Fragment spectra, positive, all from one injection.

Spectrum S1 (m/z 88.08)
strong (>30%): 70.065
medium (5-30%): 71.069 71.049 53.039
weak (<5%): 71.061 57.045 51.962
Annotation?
No confident formula. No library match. RT 978 s.

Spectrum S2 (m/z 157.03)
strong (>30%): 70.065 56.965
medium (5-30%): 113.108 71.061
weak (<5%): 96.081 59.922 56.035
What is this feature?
No confident formula. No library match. RT 979 s.

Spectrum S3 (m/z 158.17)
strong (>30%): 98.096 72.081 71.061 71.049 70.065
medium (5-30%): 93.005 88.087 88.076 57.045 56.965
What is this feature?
No confident formula. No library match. RT 980 s.

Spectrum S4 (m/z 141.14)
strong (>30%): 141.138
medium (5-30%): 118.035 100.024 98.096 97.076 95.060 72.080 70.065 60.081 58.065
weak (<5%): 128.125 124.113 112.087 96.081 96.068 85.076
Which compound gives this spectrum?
By mass alone: 98.096 C6H12N+, 97.076 C5H9N2+, 96.081 C6H10N+, 85.076 C4H9N2+, 72.080 C4H10N+, 70.065 C4H8N+, 60.081 C3H10N+, 58.065 C3H8N+. Commonly read as 70.065 (proline immonium), though other structures fit. No confident formula. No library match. RT 980 s.

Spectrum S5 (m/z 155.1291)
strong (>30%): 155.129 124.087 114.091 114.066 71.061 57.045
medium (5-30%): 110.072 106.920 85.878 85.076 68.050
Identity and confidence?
By mass alone: 124.087 C6H10N3+, 114.091 C6H12NO+, 110.072 C5H8N3+, 85.076 C4H9N2+, 71.061 C3H7N2+, 68.050 C4H6N+, 57.045 C2H5N2+. Commonly read as 110.072 (histidine immonium), though other structures fit. No confident formula. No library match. RT 980 s.

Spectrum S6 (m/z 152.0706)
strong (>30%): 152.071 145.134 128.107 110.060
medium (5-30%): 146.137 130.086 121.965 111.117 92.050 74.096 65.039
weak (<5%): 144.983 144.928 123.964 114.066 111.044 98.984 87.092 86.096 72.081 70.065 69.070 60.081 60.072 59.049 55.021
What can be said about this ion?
By mass alone: 110.060 C6H8NO+, 92.050 C6H6N+, 74.096 C4H12N+, 65.039 C5H5+. No confident formula. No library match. RT 981 s.

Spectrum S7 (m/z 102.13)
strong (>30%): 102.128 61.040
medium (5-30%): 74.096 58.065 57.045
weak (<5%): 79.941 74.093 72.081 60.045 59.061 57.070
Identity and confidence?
By mass alone: 58.065 C3H8N+. No confident formula. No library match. RT 982 s.

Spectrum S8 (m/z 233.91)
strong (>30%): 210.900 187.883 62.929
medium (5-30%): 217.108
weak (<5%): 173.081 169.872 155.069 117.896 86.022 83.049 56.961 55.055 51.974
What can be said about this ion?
Reads as inorganic or metal-containing ion. RT 982 s.

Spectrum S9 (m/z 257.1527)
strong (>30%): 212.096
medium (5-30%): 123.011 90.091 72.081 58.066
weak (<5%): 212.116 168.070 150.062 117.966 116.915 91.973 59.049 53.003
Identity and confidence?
By mass alone: 90.091 C4H12NO+, 72.081 C4H10N+, 58.066 C3H8N+. No confident formula. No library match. RT 983 s.

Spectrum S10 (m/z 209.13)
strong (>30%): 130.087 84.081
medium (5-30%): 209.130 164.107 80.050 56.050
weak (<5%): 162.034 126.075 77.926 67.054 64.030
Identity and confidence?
By mass alone: 164.107 C10H14NO+, 130.087 C6H12NO2+, 84.081 C5H10N+, 80.050 C5H6N+, 56.050 C3H6N+. Commonly read as 84.081 (lysine or pipecolate immonium), though other structures fit. No confident formula. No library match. RT 983 s.

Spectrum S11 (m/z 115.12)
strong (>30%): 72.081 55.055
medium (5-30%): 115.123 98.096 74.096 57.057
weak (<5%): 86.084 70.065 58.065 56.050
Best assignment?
No confident formula. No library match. RT 984 s.

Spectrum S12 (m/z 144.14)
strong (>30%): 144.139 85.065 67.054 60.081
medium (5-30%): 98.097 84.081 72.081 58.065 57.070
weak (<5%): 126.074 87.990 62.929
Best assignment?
By mass alone: 98.097 C6H12N+, 85.065 C5H9O+, 84.081 C5H10N+, 72.081 C4H10N+, 60.081 C3H10N+, 58.065 C3H8N+, 57.070 C4H9+. No confident formula. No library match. RT 985 s.

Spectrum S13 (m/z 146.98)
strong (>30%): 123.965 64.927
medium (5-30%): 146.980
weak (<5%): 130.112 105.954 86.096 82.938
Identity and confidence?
Reads as inorganic or metal-containing ion. RT 986 s.

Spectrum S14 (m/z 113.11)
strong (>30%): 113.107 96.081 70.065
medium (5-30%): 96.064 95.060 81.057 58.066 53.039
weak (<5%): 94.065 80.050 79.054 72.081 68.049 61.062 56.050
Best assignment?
No confident formula. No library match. RT 987 s.

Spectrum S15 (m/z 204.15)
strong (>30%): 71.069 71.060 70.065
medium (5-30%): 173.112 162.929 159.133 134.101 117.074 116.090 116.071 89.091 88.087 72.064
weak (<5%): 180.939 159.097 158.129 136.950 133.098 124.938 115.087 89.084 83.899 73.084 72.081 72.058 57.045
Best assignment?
By mass alone: 71.060 C3H7N2+, 70.065 C4H8N+. Commonly read as 70.065 (proline immonium), though other structures fit. No confident formula. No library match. RT 990 s.

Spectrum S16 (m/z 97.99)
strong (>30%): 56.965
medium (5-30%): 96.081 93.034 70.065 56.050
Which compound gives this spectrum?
No confident formula. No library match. RT 990 s.

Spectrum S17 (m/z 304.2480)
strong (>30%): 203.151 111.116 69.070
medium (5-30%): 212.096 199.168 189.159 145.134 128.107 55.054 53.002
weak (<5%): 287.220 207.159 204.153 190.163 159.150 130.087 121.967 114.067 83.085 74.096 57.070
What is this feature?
By mass alone: 128.107 C7H14NO+, 111.116 C8H15+, 69.070 C5H9+, 55.054 C4H7+. No confident formula. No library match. RT 991 s.

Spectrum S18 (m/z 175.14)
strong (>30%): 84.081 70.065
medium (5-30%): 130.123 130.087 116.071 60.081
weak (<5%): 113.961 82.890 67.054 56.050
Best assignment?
No confident formula. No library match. RT 992 s.

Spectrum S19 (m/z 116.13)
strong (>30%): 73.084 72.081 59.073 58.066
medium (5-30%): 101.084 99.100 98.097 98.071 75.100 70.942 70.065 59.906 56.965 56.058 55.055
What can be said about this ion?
By mass alone: 72.081 C4H10N+, 58.066 C3H8N+. No confident formula. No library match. RT 992 s.

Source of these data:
Sample origin: Homo sapiens
Mass spectrometer: Q Exactive
Sample metadata: method: pHILIC, Q Exactive, positive mode MS/MS; extract: chloroform/methanol/water (1:3:1); smoking: ExSmoker; clinical group: resistant hypertension patients; material: urine
Data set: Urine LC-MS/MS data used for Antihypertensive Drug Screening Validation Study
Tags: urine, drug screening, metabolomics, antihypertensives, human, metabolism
